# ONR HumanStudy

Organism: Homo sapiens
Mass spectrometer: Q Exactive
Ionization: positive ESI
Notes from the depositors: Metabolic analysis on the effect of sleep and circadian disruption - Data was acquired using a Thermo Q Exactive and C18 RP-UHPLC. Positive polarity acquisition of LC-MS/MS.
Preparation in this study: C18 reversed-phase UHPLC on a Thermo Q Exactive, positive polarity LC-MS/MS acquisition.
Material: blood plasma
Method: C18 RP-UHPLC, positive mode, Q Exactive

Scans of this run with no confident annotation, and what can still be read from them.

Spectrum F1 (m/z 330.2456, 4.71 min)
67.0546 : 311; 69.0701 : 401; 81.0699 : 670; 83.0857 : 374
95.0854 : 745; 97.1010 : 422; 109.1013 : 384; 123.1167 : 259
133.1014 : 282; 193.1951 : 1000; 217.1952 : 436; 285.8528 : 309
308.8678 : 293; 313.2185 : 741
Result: Ranked ion formulas (unconfirmed): C18H36NO2S+ (80% of fragment height). Top candidate: [M+H]+ of C18H35NO2S. If C18H36NO2S+: main product ions: 313.2185 C18H33O2S+, 217.1952 C16H25+, 193.1951 C14H25+, 133.1014 C10H13+, 123.1167 C9H15+, 109.1013 C8H13+, 97.1010 C7H13+, 95.0854 C7H11+, 83.0857 C6H11+, 81.0699 C6H9+, 69.0701 C5H9+, 67.0546 C5H7+. Mass differences fit NH3 to 313.2185.

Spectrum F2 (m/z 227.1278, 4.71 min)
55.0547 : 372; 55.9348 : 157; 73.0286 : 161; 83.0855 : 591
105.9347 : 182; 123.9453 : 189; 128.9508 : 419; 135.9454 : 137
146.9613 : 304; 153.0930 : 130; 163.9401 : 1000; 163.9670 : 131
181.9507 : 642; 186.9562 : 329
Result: Composition C12H19O4+; not identified further. Some main peaks are unassigned, so the spectrum may be mixed.

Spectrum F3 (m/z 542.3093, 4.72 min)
86.0964 : 141 C5H12N+; 89.0603 : 22; 101.0609 : 65; 104.1081 : 78
114.0671 : 31; 125.0009 : 50; 184.0733 : 1000 C5H15NO4P+; 185.0783 : 31
264.2679 : 167 C18H34N+; 265.2733 : 22; 342.2826 : 30; 390.3040 : 21
408.3177 : 71; 440.2606 : 21
Result: Tentative composition C24H49NO10P+. A better scan would help confirm this.

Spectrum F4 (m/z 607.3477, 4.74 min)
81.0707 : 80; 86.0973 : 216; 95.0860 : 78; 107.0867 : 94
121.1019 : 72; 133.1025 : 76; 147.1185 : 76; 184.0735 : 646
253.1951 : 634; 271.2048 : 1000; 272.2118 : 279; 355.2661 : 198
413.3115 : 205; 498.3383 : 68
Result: Low-mass fragments fit 121.1019 C9H13+, 95.0860 C7H11+.

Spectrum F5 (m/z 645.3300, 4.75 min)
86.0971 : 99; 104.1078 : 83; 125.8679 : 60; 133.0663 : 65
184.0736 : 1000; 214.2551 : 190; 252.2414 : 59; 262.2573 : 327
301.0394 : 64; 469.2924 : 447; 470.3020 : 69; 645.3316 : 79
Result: Low-mass fragments fit 104.1078 C5H14NO+, 86.0971 C5H12N+.

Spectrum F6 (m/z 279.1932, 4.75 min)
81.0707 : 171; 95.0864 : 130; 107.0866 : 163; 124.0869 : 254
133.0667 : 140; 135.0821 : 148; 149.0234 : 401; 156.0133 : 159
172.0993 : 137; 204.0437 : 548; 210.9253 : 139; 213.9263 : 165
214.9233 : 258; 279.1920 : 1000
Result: Low-mass fragments fit 124.0869 C6H10N3+.

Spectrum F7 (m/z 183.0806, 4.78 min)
84.9597 : 156; 105.0335 : 1000 C7H5O+ benzoyl; 106.0368 : 78; 113.9637 : 109
114.9563 : 122; 115.9641 : 96; 116.9719 : 132; 117.9797 : 299
118.9673 : 102; 131.9743 : 62; 132.9668 : 83; 141.9834 : 50
161.9695 : 83; 183.0804 : 209 precursor
Result: Likely Benzophenone, O=C(c1ccccc1)c1ccccc1 (C13H10O, [M+H]+). Likely class: Benzene and substituted derivatives.
Chance of each structure for C13H10O [M+H]+: Benzophenone, O=C(c1ccccc1)c1ccccc1: 0.76; none of these: 0.24

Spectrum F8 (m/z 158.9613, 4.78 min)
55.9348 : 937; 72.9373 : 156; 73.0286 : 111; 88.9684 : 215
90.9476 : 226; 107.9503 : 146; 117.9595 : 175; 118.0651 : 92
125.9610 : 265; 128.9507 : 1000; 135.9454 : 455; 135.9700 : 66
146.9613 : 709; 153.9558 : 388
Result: Likely inorganic or metal-containing ion.

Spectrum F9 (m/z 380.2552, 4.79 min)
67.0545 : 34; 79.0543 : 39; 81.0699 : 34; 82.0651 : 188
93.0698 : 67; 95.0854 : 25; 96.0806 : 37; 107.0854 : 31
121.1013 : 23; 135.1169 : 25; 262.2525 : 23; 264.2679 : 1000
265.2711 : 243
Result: Probably SPBP 18:1;O2, C18H38NO5P, as [M+H]+.

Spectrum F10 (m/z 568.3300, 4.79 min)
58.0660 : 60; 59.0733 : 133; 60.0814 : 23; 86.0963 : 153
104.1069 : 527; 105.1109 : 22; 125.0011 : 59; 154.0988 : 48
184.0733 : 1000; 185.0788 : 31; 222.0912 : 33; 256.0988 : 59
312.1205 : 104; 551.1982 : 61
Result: Low-mass fragments fit 104.1069 C5H14NO+, 86.0963 C5H12N+.

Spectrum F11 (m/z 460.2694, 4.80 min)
69.0337 : 33; 107.0854 : 39; 119.0856 : 1000 C9H11+; 120.0889 : 103
129.0545 : 25; 133.0648 : 20; 135.0805 : 238 C9H11O+; 136.0838 : 25
147.0652 : 22; 269.1891 : 22; 281.1378 : 25; 287.1998 : 27
415.2115 : 38
Result: Ion C26H38NO6+, likely [M+NH4]+ of C26H34O6; structure open. A better scan would help confirm this.

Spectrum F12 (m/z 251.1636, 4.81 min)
57.0703 : 665 C4H9+ from *C(C)(C)C; 58.0741 : 32; 81.0708 : 36; 139.0390 : 149 C7H7O3+
195.1018 : 938 C11H15O3+ from *c1cc(C(=O)O)cc(C(C)(C)C)c1O; 196.1051 : 123; 251.1637 : 1000 precursor
Result: Likely 3,5-Di-Tert-Butyl-4-Hydroxybenzoic Acid, CC(C)(C)c1cc(C(=O)O)cc(C(C)(C)C)c1O (C15H22O3, [M+H]+). Likely class: Benzene and substituted derivatives.
Chance of each structure for C15H22O3 [M+H]+: 3,5-Di-Tert-Butyl-4-Hydroxybenzoic Acid, CC(C)(C)c1cc(C(=O)O)cc(C(C)(C)C)c1O: 0.71; none of these: 0.29

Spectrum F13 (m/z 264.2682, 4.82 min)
57.0703 : 559 C4H9+; 69.0706 : 51 C5H9+; 81.0708 : 34 C6H9+; 82.0659 : 135 C5H8N+
93.0701 : 29 C7H9+; 95.0861 : 48 C7H11+; 107.0867 : 42; 109.1020 : 26 C8H13+
121.1022 : 33; 191.1088 : 83; 209.1199 : 51; 219.1767 : 48
222.1211 : 36; 264.2679 : 1000 precursor
Result: Composition C18H34N+; not identified further. A better scan would help confirm this.

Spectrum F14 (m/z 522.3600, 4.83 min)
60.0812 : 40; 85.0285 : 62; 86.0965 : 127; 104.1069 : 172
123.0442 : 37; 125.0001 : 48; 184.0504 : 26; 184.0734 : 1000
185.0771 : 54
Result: Low-mass fragments fit 104.1069 C5H14NO+, 86.0965 C5H12N+, 85.0285 C4H5O2+.

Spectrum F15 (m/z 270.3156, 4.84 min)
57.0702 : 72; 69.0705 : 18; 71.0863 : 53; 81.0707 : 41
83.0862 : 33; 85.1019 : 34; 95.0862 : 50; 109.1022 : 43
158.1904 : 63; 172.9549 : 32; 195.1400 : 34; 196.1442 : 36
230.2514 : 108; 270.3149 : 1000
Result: Composition C18H40N+; not identified further.

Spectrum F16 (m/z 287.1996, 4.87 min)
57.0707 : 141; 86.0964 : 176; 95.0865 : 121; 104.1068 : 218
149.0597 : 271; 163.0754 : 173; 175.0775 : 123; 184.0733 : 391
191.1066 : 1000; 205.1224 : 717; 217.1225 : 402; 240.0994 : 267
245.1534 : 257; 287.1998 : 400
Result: Mass differences fit C3H6 to 245.1534. Low-mass fragments fit 86.0964 C5H12N+, 57.0707 C4H9+.

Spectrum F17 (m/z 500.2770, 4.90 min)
62.0604 : 1000 C2H8NO+; 67.0545 : 515 C5H7+; 79.0544 : 543 C6H7+; 81.0699 : 676 C6H9+
91.0542 : 527 C7H7+; 93.0699 : 537 C7H9+; 95.0854 : 512 C7H11+; 105.0699 : 396 C8H9+
107.0856 : 345 C8H11+; 119.0870 : 485; 131.0872 : 306; 264.2686 : 374 C18H34N+
359.2644 : 559; 361.2736 : 973 C23H37O3+
Result: Tentative composition C25H43NO7P+.

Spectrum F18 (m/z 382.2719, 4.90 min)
55.0551 : 154 C4H7+; 67.0549 : 168 C5H7+; 81.0701 : 327 C6H9+; 83.0862 : 160 C6H11+
95.0855 : 395 C7H11+; 97.1018 : 132 C7H13+; 109.1023 : 200; 123.1177 : 146 C9H15+
184.0734 : 627 C5H15NO4P+; 265.2757 : 401; 266.2837 : 1000; 267.2905 : 162
284.2941 : 833 C18H38NO+ loss of H3PO4; 285.3017 : 214
Result: Composition C18H41NO5P+; not identified further. Likely class: Sphingolipids.

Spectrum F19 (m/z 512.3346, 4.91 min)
60.0811 : 48 C3H10N+; 86.0964 : 181 C5H12N+; 104.1069 : 1000 C5H14NO+; 105.1115 : 58
125.0000 : 71 C2H6O4P+; 184.0734 : 762 C5H15NO4P+; 185.0774 : 53; 186.0801 : 20
494.3239 : 48 C24H49NO7P+ loss of H2O; 512.3350 : 156 precursor
Result: A weak lead: LPC 16:0;O, C24H50NO8P, [M+H]+.

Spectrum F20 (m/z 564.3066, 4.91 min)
60.0816 : 30; 86.0965 : 214 C5H12N+; 104.1070 : 1000 C5H14NO+; 105.1104 : 53
146.9818 : 153 C2H5NaO4P+; 184.0735 : 131; 505.2325 : 231 C25H39NaO7P+ loss of C3H9N; 506.2364 : 80
Result: A weak lead: LPC 20:5, C28H48NO7P, [M+Na]+.

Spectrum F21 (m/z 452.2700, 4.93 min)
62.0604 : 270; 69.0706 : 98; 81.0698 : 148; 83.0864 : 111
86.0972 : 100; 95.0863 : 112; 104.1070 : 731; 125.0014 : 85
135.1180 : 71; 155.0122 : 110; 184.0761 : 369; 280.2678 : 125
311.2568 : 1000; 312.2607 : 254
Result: Low-mass fragments fit 104.1070 C5H14NO+, 86.0972 C5H12N+, 81.0698 C6H9+, 69.0706 C5H9+, 62.0604 C2H8NO+.

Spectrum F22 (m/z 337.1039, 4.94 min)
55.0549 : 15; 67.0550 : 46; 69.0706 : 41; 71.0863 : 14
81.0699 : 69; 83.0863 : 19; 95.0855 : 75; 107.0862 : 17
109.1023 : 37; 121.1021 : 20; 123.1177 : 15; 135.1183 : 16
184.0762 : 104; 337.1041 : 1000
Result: Low-mass fragments fit 107.0862 C8H11+, 95.0855 C7H11+, 83.0863 C6H11+, 81.0699 C6H9+, 71.0863 C5H11+, 69.0706 C5H9+, 67.0550 C5H7+, 55.0549 C4H7+.

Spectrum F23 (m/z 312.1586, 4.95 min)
69.0701 : 154 C5H9+; 84.0808 : 57 C5H10N+ tetrahydropyridinium (piperidine type); 86.0965 : 73 C5H12N+ from *N1CCCCC1; 112.0757 : 515 C6H10NO+ from *C(=O)N1CCCCC1
131.0492 : 79 C9H7O+; 141.0699 : 182 C11H9+; 161.0596 : 69 C10H9O2+; 169.0647 : 492 C12H9O+
170.0682 : 59; 197.0599 : 179 C13H9O2+; 199.0755 : 189 C13H11O2+ from *C=CC=CC=Cc1ccc2c(c1)OCO2; 227.0701 : 1000 C14H11O3+ from *C(=O)C=CC=CC=Cc1ccc2c(c1)OCO2
228.0735 : 189; 312.1584 : 249 precursor
Result: Likely Piperettine, O=C(C=CC=CC=Cc1ccc2c(c1)OCO2)N1CCCCC1 (C19H21NO3, [M+H]+).
Chance of each structure for C19H21NO3 [M+H]+: Piperettine, O=C(C=CC=CC=Cc1ccc2c(c1)OCO2)N1CCCCC1: 0.72; none of these: 0.28

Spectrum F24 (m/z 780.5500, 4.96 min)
57.0703 : 46 C4H9+; 67.0545 : 54 C5H7+; 71.0857 : 32; 81.0699 : 66 C6H9+
86.0964 : 412 C5H12N+; 95.0854 : 77 C7H11+; 109.1012 : 37; 124.9998 : 53 C2H6O4P+
146.9818 : 761; 184.0734 : 1000 C5H15NO4P+; 597.4846 : 106; 598.4864 : 49
721.4778 : 46 C41H70O8P+ loss of C3H9N; 780.5488 : 32 precursor
Result: A weak lead: PC 36:5, C44H78NO8P, [M+H]+.

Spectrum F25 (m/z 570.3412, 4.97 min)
58.0655 : 58 C3H8N+; 59.0733 : 150; 60.0816 : 33; 86.0964 : 171 C5H12N+
104.1069 : 453 C5H14NO+; 105.1114 : 38; 124.9998 : 72 C2H6O4P+; 184.0733 : 1000 C5H15NO4P+
185.0768 : 69; 222.0923 : 27; 256.0940 : 40; 299.1107 : 40
311.2567 : 80 C19H35O3+; 312.1198 : 72 C11H23NO7P+
Result: A weak lead: LPC 18:1;O3, C26H52NO10P, [M+H]+. A better scan would help confirm this.

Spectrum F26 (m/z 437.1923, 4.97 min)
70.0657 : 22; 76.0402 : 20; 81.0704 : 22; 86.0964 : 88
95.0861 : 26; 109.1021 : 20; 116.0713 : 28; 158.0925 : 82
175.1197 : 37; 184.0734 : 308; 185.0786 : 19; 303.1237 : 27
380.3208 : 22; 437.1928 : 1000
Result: Low-mass fragments fit 116.0713 C5H10NO2+, 95.0861 C7H11+, 86.0964 C5H12N+, 81.0704 C6H9+, 70.0657 C4H8N+.

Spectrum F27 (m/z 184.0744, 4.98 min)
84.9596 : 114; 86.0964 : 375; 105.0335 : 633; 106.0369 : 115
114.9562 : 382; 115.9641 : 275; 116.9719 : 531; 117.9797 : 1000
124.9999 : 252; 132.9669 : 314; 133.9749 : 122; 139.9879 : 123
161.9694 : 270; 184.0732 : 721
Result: Composition C5H15NO4P+; not identified further. May be an in-source fragment. Some main peaks are unassigned, so the spectrum may be mixed.

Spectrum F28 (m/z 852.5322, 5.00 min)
69.0706 : 33; 81.0707 : 49 C6H9+; 86.0964 : 347 C5H12N+; 95.0864 : 43 C7H11+
104.1069 : 80 C5H14NO+; 146.9818 : 1000 C2H5NaO4P+; 184.0734 : 346; 337.2729 : 222
338.2764 : 55; 359.2620 : 44; 483.2482 : 393; 484.2517 : 128
542.3222 : 508; 543.3247 : 154
Result: Tentative composition C44H80NNaO11P+.

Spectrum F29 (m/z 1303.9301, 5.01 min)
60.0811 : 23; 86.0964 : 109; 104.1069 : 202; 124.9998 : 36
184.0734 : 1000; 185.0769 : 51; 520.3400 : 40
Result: Low-mass fragments fit 104.1069 C5H14NO+, 86.0964 C5H12N+.
